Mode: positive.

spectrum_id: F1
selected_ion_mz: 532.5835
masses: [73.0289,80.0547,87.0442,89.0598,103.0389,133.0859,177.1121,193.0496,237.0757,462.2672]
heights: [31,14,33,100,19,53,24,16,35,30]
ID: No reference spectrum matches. No confident formula. Small ions: 103.0389 C4H7O3+, 89.0598 C4H9O2+, 87.0442 C4H7O2+, 73.0289 C3H5O2+. The spectrum may be mixed. Elutes at 10.5 min. Energy setting: 30.

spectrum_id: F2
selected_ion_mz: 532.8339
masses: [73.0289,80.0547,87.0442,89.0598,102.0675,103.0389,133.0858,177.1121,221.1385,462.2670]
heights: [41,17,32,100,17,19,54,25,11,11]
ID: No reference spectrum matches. No confident formula. Small ions: 103.0389 C4H7O3+, 89.0598 C4H9O2+, 87.0442 C4H7O2+, 73.0289 C3H5O2+. The spectrum may be mixed. Elutes at 10.5 min. Energy setting: 30.

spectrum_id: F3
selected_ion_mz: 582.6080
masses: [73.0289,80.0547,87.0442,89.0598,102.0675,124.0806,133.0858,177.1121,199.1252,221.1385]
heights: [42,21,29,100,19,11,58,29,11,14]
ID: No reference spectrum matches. No confident formula. Small ions: 89.0598 C4H9O2+, 87.0442 C4H7O2+, 73.0289 C3H5O2+. The spectrum may be mixed. Elutes at 10.7 min. Energy setting: 30.

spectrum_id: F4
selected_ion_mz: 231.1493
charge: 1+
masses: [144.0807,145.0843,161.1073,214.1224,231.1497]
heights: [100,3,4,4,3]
assignment: ["C10H10N+ (C4H9NO lost)",null,"C10H13N2+ (C4H6O lost)",null,"C14H19N2O+ precursor"]
ID: Tentatively tryptamine-C4:0, CCCC(=O)NCCc1c[nH]c2ccccc12 or a related isomer (C14H18N2O, [M+H]+). Likely class: Indoles and derivatives. Elutes at 10.7 min. Energy setting: 30.

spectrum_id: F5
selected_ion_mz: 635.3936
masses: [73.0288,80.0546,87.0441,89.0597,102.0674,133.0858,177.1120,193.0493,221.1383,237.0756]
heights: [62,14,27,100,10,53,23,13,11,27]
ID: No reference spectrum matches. Formula candidates: C32H60O10P+ (89% of fragment height). Small ions: 89.0597 C4H9O2+, 87.0441 C4H7O2+, 73.0288 C3H5O2+. The spectrum may be mixed. Elutes at 10.8 min. Energy setting: 30.

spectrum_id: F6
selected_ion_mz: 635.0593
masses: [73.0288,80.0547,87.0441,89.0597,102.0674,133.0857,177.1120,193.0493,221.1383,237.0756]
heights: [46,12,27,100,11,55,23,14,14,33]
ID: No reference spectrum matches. Formula candidates: C18H24N2O21P+ (93% of fragment height). Small ions: 89.0597 C4H9O2+, 87.0441 C4H7O2+, 73.0288 C3H5O2+. The spectrum may be mixed. Elutes at 10.8 min. Energy setting: 30.

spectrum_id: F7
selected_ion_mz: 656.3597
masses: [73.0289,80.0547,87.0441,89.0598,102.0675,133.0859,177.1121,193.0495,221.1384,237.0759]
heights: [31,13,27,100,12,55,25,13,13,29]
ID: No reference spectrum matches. No confident formula. Small ions: 89.0598 C4H9O2+, 87.0441 C4H7O2+, 73.0289 C3H5O2+. The spectrum may be mixed. Elutes at 10.9 min. Energy setting: 30.

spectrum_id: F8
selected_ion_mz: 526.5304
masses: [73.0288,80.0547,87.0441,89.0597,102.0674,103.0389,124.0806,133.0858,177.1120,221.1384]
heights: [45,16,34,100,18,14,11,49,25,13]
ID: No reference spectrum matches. No confident formula. Small ions: 103.0389 C4H7O3+, 89.0597 C4H9O2+, 87.0441 C4H7O2+, 73.0288 C3H5O2+. The spectrum may be mixed. Elutes at 10.9 min. Energy setting: 30.

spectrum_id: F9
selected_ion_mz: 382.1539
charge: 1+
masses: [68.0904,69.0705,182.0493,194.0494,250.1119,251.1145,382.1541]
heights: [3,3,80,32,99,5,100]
assignment: [null,null,"C6H8N5S+","C7H8N5S+","C11H16N5S+",null,"C16H24N5O4S+ precursor"]
ID: Likely CSc1nc(NCC=C(C)C)c2ncn(C3OC(CO)C(O)C3O)c2n1 (C16H23N5O4S, [M+H]+). Likely class: Purine nucleosides. Elutes at 11.1 min. Energy setting: 30.
Possible structures for C16H23N5O4S [M+H]+ (probability): CSc1nc(NCC=C(C)C)c2ncn(C3OC(CO)C(O)C3O)c2n1 (77%); not listed (23%)

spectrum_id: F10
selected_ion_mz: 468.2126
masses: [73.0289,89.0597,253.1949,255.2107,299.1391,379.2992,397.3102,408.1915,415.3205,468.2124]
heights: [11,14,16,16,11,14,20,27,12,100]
assignment: ["C3H5O2+",null,"C19H25+","C19H27+","C17H19N2O3+",null,null,"C23H26N3O4+ (C2H4O2 lost)",null,"C25H30N3O6+ precursor"]
ID: Tentative composition C25H30N3O6+. Elutes at 11.2 min. Energy setting: 30.

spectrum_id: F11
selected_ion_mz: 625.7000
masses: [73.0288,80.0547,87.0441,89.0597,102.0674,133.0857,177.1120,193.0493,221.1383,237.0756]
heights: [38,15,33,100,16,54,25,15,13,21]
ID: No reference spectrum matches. No confident formula. Small ions: 89.0597 C4H9O2+, 87.0441 C4H7O2+, 73.0288 C3H5O2+. The spectrum may be mixed. Elutes at 11.3 min. Energy setting: 30.

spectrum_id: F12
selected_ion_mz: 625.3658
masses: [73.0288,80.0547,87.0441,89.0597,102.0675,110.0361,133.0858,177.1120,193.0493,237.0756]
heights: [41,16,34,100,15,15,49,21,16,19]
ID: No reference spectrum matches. No confident formula. Small ions: 89.0597 C4H9O2+, 87.0441 C4H7O2+, 73.0288 C3H5O2+. The spectrum may be mixed. Elutes at 11.3 min. Energy setting: 30.

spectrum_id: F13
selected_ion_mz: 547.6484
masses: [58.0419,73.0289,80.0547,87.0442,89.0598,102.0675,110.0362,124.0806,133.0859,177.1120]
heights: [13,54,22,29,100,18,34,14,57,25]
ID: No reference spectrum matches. No confident formula. Small ions: 89.0598 C4H9O2+, 87.0442 C4H7O2+, 73.0289 C3H5O2+. The spectrum may be mixed. Elutes at 11.4 min. Energy setting: 30.

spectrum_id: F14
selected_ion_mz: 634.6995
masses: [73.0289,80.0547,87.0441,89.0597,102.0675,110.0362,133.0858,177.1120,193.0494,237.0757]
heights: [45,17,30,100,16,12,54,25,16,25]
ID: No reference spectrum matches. No confident formula. Small ions: 89.0597 C4H9O2+, 87.0441 C4H7O2+, 73.0289 C3H5O2+. The spectrum may be mixed. Elutes at 11.4 min. Energy setting: 30.

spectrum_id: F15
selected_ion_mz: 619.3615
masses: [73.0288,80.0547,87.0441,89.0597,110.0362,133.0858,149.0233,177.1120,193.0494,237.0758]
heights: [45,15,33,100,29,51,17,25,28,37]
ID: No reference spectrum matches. No confident formula. Small ions: 89.0597 C4H9O2+, 87.0441 C4H7O2+, 73.0288 C3H5O2+. The spectrum may be mixed. Elutes at 11.5 min. Energy setting: 30.

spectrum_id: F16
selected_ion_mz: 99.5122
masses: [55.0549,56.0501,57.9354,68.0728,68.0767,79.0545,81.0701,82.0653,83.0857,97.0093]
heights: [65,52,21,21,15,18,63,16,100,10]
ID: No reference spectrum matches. No confident formula. The spectrum may be mixed. Elutes at 11.8 min. Energy setting: 30.

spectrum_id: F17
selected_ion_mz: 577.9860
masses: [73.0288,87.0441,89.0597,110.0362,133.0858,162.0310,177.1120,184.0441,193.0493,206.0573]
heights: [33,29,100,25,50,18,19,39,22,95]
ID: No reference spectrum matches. No confident formula. Small ions: 89.0597 C4H9O2+, 87.0441 C4H7O2+, 73.0288 C3H5O2+. The spectrum may be mixed. Elutes at 11.9 min. Energy setting: 30.

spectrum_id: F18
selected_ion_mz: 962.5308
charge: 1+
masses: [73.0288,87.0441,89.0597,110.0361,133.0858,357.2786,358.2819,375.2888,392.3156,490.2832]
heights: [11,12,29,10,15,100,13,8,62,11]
assignment: ["C3H5O2+","C4H7O2+",null,null,null,"C24H37O2+",null,"C24H39O3+","C24H42NO3+","C24H44NO7S+"]
ID: Tentative composition C48H84NO14S2+. This ion alone may not settle the call. Elutes at 12.0 min. Energy setting: 30.

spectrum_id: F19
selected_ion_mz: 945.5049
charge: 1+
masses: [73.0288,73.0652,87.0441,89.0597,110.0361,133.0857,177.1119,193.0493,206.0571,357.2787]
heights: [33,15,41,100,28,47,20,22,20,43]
assignment: ["C3H5O2+","C4H9O+","C4H7O2+",null,"C6H6O2+•",null,null,"C10H9O4+","C11H10O4+•","C24H37O2+"]
ID: Tentative composition C48H81O14S2+. This ion alone may not settle the call. Elutes at 12.0 min. Energy setting: 30.

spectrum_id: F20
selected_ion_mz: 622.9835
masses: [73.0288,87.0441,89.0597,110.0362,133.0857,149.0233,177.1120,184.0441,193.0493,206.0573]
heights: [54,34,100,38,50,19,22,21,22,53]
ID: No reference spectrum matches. Formula candidates: C20H17O19P2+ (86% of fragment height). Small ions: 89.0597 C4H9O2+, 87.0441 C4H7O2+, 73.0288 C3H5O2+. Elutes at 12.0 min. Energy setting: 30.

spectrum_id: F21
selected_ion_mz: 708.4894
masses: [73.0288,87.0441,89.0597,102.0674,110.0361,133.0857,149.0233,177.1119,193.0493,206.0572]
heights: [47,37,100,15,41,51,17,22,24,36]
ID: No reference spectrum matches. Formula candidates: C36H70NO12+ (85% of fragment height). Assuming C36H70NO12+: main product ions: 193.0493 C10H9O4+, 177.1119 C8H17O4+, 149.0233 C8H5O3+, 89.0597 C4H9O2+, 87.0441 C4H7O2+, 73.0288 C3H5O2+. Elutes at 12.0 min. Energy setting: 30.

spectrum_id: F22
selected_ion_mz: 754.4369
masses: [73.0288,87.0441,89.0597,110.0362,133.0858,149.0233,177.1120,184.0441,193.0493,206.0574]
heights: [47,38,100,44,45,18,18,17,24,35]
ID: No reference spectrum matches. Formula candidates: C39H64NO13+ (84% of fragment height). Small ions: 89.0597 C4H9O2+, 87.0441 C4H7O2+, 73.0288 C3H5O2+. Elutes at 12.0 min. Energy setting: 30.

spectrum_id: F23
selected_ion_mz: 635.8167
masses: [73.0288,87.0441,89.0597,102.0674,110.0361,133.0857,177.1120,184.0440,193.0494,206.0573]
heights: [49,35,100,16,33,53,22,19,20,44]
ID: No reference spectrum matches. No confident formula. Small ions: 89.0597 C4H9O2+, 87.0441 C4H7O2+, 73.0288 C3H5O2+. Elutes at 12.0 min. Energy setting: 30.

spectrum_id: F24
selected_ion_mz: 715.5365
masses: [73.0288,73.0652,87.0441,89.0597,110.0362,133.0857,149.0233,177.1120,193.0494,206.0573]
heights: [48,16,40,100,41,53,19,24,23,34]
assignment: ["C3H5O2+","C4H9O+","C4H7O2+",null,null,null,null,null,null,null]
ID: A weak lead: PE-Cer 35:0;O3, C37H77N2O7P, [M+Na]+. This spectrum alone may not be enough to confirm it. The spectrum may be mixed. Elutes at 12.0 min. Energy setting: 30.

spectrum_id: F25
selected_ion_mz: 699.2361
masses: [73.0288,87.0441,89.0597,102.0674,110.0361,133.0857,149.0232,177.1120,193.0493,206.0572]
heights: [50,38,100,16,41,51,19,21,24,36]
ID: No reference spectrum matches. Formula candidates: C28H43O20+ (85% of fragment height); C29H39N4O16+ (89% of fragment height). Small ions: 89.0597 C4H9O2+, 87.0441 C4H7O2+, 73.0288 C3H5O2+. Elutes at 12.0 min. Energy setting: 30.

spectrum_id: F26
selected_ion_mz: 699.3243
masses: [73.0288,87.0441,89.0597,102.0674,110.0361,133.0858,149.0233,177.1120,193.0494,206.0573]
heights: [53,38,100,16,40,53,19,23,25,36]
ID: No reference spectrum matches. Formula candidates: C34H51O15+ (84% of fragment height). Small ions: 89.0597 C4H9O2+, 87.0441 C4H7O2+, 73.0288 C3H5O2+. Elutes at 12.0 min. Energy setting: 30.

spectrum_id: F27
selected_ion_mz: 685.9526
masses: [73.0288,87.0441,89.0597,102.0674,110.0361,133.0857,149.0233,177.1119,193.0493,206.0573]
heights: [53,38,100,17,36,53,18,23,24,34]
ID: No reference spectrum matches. No confident formula. Small ions: 89.0597 C4H9O2+, 87.0441 C4H7O2+, 73.0288 C3H5O2+. Elutes at 12.0 min. Energy setting: 30.

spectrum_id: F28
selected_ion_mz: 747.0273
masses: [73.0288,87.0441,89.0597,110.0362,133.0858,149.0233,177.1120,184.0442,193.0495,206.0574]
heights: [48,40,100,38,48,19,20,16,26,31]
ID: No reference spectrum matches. No confident formula. Small ions: 89.0597 C4H9O2+, 87.0441 C4H7O2+, 73.0288 C3H5O2+. Elutes at 12.1 min. Energy setting: 30.

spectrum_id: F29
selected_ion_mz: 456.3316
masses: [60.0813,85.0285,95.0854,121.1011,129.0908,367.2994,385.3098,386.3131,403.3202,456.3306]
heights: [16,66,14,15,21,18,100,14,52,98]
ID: Tentative composition C25H46NO6+. This spectrum alone may not be enough to confirm it. The spectrum may be mixed. Elutes at 12.1 min. Energy setting: 30.

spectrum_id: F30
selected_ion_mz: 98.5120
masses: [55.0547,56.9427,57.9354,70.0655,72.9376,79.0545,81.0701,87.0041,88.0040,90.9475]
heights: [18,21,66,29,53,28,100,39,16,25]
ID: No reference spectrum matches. No confident formula. Elutes at 12.1 min. Energy setting: 30.

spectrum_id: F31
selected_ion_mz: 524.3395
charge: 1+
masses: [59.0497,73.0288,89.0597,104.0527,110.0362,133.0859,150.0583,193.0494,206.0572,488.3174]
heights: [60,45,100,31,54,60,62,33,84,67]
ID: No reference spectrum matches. No confident formula. Losses from the precursor: 2 H2O to 488.3174. Small ions: 89.0597 C4H9O2+, 73.0288 C3H5O2+, 59.0497 C3H7O+. Elutes at 12.2 min. Energy setting: 30.

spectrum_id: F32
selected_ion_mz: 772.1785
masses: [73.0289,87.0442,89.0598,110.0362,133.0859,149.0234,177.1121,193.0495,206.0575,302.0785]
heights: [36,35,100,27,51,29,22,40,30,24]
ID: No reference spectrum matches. No confident formula. Small ions: 89.0598 C4H9O2+, 87.0442 C4H7O2+, 73.0289 C3H5O2+. The spectrum may be mixed. Elutes at 12.2 min. Energy setting: 30.

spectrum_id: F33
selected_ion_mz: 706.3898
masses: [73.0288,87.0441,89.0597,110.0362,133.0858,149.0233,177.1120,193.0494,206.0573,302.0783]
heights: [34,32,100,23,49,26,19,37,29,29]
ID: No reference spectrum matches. No confident formula. Small ions: 89.0597 C4H9O2+, 87.0441 C4H7O2+, 73.0288 C3H5O2+. The spectrum may be mixed. Elutes at 12.3 min. Energy setting: 30.

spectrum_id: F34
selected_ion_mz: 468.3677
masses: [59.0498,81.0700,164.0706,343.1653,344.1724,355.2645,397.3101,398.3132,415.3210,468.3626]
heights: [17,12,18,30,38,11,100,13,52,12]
assignment: ["C3H7O+","C6H9+","C9H10NO2+",null,null,"C24H35O2+","C27H41O2+ (H9NO3 lost)",null,"C27H43O3+ (2 H2O + NH3 lost)",null]
ID: Tentative composition C27H50NO5+. Likely class: Steroids and steroid derivatives. Elutes at 12.3 min. Energy setting: 30.

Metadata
MS platform: Thermo Scientific Q Exactive Plus
Accession: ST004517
